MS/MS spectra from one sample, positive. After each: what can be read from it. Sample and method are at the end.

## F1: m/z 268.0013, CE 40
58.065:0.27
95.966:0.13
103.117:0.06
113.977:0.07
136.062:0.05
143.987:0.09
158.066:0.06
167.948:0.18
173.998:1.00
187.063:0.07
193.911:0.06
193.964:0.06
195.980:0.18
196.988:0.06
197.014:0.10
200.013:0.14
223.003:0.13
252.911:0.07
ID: Probably not a sample metabolite as such: iron adduct ion, FeC8H13O5Na+. Confidence 0.68.

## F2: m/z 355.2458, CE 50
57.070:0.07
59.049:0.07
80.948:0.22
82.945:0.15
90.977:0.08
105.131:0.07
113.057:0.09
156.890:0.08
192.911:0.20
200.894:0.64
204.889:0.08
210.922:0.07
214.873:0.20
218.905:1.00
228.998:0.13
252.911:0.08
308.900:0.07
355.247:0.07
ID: Fragments with one fitting formula: 59.049 C3H7O+, 57.070 C4H9+.

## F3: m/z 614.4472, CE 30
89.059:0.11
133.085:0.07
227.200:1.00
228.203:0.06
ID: Composition C30H64NO11+; not identified further.

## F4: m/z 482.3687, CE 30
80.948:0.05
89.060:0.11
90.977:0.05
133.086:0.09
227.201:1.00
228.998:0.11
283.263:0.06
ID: Ranked ion formulas (unconfirmed): C24H52NO8+ (score 0.57, explains 49%). The first would be C24H48O8 as [M+NH4]+. Assuming C24H52NO8+: fragments: 227.201 C14H27O2+, 133.086 C6H13O3+, 89.060 C4H9O2+.

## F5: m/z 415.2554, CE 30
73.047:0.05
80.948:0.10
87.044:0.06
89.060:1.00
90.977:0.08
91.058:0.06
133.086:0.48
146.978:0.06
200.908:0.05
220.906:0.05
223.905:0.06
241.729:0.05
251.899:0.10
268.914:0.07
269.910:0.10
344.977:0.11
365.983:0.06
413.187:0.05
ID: Tentatively Nonaethylene glycol, OCCOCCOCCOCCOCCOCCOCCOCCOCCO (C18H38O10, [M+H]+). A better scan would help confirm this. Confidence 0.67.
Peak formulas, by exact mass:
87.044 C4H7O2+
89.060 C4H9O2+
133.086 C6H13O3+
Chance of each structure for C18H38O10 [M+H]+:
Nonaethylene glycol, OCCOCCOCCOCCOCCOCCOCCOCCOCCO: 0.67
not listed: 0.33

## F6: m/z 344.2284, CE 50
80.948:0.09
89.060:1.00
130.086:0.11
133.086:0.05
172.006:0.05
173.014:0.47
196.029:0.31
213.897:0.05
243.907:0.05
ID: Tentatively heptaethylene glycol, OCCOCCOCCOCCOCCOCCOCCO (C14H30O8, [M+NH4]+). Confidence 0.70.
Peak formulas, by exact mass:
89.060 C4H9O2+
133.086 C6H13O3+
Chance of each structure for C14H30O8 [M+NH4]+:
heptaethylene glycol, OCCOCCOCCOCCOCCOCCOCCO: 0.70
not listed: 0.30

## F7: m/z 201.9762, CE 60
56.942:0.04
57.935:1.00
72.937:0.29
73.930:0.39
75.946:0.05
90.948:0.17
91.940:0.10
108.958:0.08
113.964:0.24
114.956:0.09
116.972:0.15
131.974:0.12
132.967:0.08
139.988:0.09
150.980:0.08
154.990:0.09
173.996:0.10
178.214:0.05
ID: Likely inorganic or metal-containing ion. Confidence 0.80.

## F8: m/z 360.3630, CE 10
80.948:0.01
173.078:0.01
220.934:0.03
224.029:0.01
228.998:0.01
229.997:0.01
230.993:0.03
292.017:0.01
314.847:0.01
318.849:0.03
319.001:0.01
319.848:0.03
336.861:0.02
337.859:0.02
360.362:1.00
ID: Composition C25H46N+; not identified further. A better scan would help confirm this.

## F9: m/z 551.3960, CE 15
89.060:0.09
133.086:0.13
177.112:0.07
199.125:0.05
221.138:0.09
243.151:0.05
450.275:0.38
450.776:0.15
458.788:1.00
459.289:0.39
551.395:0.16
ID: Fragments with one fitting formula: 133.086 C6H13O3+, 89.060 C4H9O2+.

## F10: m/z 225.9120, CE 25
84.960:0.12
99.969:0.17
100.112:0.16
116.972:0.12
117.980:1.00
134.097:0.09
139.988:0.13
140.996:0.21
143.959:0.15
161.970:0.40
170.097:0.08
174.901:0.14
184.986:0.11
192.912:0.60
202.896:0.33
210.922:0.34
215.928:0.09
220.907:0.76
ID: Likely inorganic or metal-containing ion. Confidence 0.80.

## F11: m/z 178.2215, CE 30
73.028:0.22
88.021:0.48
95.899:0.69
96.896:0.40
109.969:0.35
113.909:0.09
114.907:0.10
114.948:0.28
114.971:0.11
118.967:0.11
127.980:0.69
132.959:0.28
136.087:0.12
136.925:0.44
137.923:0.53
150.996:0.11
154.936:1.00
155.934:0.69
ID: Unknown.

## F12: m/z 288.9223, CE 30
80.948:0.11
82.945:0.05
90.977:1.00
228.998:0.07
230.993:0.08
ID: Likely inorganic or metal-containing ion. Confidence 0.80.

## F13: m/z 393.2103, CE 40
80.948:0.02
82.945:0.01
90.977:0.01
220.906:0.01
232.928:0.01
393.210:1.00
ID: Composition C16H34NaO9+; not identified further. A better scan would help confirm this.

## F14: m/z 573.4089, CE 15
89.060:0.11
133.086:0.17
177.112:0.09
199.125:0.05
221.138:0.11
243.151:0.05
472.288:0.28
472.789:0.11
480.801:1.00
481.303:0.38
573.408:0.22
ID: Fragments with one fitting formula: 133.086 C6H13O3+, 89.060 C4H9O2+. Commonly read as 133.086 (polyethylene glycol unit), though other structures fit.

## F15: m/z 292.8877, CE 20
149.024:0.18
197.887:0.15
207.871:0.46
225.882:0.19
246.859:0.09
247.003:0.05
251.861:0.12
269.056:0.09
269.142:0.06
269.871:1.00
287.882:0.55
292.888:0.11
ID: Likely inorganic or metal-containing ion. Confidence 0.80.

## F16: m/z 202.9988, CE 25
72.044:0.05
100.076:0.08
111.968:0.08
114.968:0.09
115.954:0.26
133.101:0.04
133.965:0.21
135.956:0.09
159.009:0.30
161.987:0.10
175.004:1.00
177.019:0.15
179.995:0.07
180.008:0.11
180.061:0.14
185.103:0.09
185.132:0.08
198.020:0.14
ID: Likely metal adduct ion. Confidence 0.57.

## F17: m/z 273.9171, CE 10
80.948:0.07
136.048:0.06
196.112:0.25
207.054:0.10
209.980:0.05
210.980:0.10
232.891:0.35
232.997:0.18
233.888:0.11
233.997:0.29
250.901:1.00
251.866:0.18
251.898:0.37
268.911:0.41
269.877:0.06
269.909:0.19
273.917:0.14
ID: Likely inorganic or metal-containing ion. Confidence 0.65.

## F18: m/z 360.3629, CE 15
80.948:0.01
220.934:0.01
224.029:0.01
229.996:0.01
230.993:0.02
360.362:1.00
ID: Composition C25H46N+; not identified further. A better scan would help confirm this.

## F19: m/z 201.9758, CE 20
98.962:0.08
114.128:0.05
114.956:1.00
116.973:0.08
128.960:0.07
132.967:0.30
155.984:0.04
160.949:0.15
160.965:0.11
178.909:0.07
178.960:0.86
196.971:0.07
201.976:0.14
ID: Likely inorganic or metal-containing ion. Confidence 0.80.

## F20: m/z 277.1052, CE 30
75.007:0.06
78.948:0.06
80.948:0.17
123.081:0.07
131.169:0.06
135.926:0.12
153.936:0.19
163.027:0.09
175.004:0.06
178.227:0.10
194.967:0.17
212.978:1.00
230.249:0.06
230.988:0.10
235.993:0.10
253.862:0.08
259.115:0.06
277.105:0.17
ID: Composition C10H22KO6+; not identified further. Another ion of the same compound would help confirm this. Much of the strong signal is not assigned to this ion.

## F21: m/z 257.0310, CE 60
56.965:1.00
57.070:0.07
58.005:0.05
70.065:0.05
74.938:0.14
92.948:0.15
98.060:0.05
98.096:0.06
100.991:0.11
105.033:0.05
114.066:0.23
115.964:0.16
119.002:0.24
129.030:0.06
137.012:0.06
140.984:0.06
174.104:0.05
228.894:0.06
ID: Likely inorganic or metal-containing ion. A better scan would help confirm this. Confidence 0.78.

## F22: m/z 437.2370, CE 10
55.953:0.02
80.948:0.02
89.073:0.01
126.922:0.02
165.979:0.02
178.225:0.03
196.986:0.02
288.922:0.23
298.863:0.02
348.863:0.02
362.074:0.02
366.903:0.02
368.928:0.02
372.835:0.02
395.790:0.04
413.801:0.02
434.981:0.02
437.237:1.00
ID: Composition C18H38NaO10+; not identified further. Another ion of the same compound would help confirm this.

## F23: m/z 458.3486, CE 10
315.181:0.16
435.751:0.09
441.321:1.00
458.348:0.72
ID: C25H48NO6+; most likely C25H44O6 as [M+NH4]+. No structure assigned. A better scan would help confirm this. Confidence 0.92.
Peak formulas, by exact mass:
315.181 C16H27O6+
441.321 C25H45O6+ loss of NH3
458.348 C25H48NO6+ precursor
Chance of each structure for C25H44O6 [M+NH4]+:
CCCCCCC(C)(C)c1ccc(OCCOCCOCCOCCOCCO)cc1: 0.45
CCCCCCCCCc1ccc(OCCOCCOCCOCCOCCO)cc1: 0.05
CCC(C)CCC(CC)c1ccc(OCCOCCOCCOCCOCCO)cc1: 0.03
CCCCCC(C)(CC)c1ccc(OCCOCCOCCOCCOCCO)cc1: 0.03
not listed: 0.44

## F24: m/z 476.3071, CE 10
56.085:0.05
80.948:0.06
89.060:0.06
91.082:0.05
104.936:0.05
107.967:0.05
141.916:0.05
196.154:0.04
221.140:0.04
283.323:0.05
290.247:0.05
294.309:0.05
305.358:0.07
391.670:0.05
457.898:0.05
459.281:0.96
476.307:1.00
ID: [M+NH4]+ of C20H42O11, probably decaethylene glycol, OCCOCCOCCOCCOCCOCCOCCOCCOCCOCCO. A better scan would help confirm this. Confidence 0.78.
Peak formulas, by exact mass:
89.060 C4H9O2+ (piece *CCOCCO)
459.281 C20H43O11+ loss of NH3
476.307 C20H46NO11+ precursor
Chance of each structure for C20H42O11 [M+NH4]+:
decaethylene glycol, OCCOCCOCCOCCOCCOCCOCCOCCOCCOCCO: 0.78
not listed: 0.22

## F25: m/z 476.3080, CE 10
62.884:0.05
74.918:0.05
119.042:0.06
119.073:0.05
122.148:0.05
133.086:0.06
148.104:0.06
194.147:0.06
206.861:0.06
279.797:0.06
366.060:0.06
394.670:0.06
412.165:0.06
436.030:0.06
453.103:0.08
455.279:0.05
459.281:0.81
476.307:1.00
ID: [M+NH4]+ of C20H42O11, probably decaethylene glycol, OCCOCCOCCOCCOCCOCCOCCOCCOCCOCCO. A better scan would help confirm this. Confidence 0.78.
Peak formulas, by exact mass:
133.086 C6H13O3+ (piece *CCOCCOCCO)
459.281 C20H43O11+ loss of NH3
476.307 C20H46NO11+ precursor
Chance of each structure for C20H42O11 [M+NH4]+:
decaethylene glycol, OCCOCCOCCOCCOCCOCCOCCOCCOCCOCCO: 0.78
not listed: 0.22

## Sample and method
Organism listed for the study: Homo sapiens
Data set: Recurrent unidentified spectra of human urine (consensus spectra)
